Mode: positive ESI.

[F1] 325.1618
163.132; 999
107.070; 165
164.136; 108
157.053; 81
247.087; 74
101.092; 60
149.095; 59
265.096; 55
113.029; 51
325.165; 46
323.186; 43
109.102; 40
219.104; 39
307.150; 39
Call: Formula candidates: C12H25N2O8+ (58% of fragment height). By mass alone: 163.132 C8H19O3+, 107.070 C4H11O3+. Retention time: 2.8 min.

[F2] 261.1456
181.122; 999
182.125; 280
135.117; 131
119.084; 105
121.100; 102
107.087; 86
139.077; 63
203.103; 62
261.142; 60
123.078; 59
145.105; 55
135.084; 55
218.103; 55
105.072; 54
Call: Formula candidates: C11H21N2O5+ (48% of fragment height). By mass alone: 135.117 C10H15+. Retention time: 3.2 min.

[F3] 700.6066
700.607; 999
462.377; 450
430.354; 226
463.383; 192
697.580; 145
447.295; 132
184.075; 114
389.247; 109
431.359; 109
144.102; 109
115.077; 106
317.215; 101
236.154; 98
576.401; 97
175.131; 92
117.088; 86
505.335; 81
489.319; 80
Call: By mass alone: 144.102 C7H14NO2+. Retention time: 10.3 min.

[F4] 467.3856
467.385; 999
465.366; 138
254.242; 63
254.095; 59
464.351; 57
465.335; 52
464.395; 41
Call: Tentative composition C30H52NaO2+. Retention time: 10.4 min.

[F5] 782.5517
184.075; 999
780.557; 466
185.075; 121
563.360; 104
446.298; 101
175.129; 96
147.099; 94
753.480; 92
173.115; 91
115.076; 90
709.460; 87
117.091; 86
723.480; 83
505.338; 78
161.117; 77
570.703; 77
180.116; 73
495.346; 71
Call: By mass alone: 117.091 C6H13O2+, 115.076 C6H11O2+. Retention time: 10.5 min.

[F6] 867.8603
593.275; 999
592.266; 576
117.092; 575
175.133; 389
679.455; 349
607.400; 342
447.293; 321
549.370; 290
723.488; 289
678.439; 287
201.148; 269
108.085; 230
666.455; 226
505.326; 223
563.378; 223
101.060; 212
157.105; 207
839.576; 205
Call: By mass alone: 117.092 C6H13O2+, 101.060 C5H9O2+. Retention time: 10.6 min.

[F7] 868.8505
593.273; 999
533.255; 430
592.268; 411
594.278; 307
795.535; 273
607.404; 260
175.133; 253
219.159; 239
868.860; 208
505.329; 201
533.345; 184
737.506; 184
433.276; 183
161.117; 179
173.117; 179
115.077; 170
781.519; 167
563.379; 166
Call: Unassigned. Retention time: 10.7 min.

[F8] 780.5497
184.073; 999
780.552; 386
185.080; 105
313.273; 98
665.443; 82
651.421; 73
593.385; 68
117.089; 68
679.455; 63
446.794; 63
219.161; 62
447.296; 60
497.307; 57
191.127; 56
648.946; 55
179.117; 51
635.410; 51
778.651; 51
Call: Tentatively the lipid PC 36:5 (C44H78NO8P, [M+H]+). Retention time: 10.7 min.
Assigned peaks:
184.073 C5H15NO4P+
185.080 C9H13O4+
191.127 C9H19O4+
313.273 C19H37O3+
635.410 C36H60O7P+
780.552 precursor

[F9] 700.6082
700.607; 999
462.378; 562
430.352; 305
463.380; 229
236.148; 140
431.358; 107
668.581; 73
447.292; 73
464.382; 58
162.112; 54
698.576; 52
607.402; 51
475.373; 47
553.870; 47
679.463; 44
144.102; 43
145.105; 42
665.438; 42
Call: Tentative composition C41H82NO7+. Retention time: 10.9 min.
Assigned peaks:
162.112 C7H16NO3+
236.148 C10H22NO5+
430.352 C24H48NO5+
462.378 C25H52NO6+
668.581 C40H78NO6+ (loss of CH4O)
700.607 precursor

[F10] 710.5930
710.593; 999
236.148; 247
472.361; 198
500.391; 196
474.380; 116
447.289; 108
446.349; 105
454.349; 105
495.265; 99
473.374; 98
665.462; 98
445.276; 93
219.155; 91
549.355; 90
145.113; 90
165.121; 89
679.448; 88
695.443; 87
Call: Tentative composition C42H80NO7+. Retention time: 11.2 min.

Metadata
Organism or sample type: Cyanobacteria
Acquired on: maXis
Dataset: Cyanobacteria Plate 32 33 34
Keywords: cyanobacterial extracts
